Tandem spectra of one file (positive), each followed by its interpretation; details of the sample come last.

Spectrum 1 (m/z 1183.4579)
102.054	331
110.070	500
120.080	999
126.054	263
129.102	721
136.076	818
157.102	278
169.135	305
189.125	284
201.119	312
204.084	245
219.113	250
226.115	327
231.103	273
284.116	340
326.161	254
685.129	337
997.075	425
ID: Low-mass fragments fit 157.102 C12H13+, 136.076 C8H10NO+, 102.054 C4H8NO2+. Possible markers: 136.076 (tyrosine immonium). Observed at 582 s.

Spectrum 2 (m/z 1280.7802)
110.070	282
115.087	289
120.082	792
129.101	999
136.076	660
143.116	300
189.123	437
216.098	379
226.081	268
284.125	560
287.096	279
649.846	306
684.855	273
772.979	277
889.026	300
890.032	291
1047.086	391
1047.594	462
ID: Low-mass fragments fit 136.076 C8H10NO+, 115.087 C5H11N2O+. Possible markers: 136.076 (tyrosine immonium). Observed at 581 s.

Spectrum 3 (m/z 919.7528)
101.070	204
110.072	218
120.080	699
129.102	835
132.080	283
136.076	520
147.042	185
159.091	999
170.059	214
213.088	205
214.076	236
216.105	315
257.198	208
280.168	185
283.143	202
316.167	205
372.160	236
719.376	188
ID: Low-mass fragments fit 132.080 C9H10N+, 101.070 C4H9N2O+. Observed at 582 s.

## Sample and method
MS platform: maXis
Run details: run type: blank; method: aqueous extract, maXis
Title: Human dataset
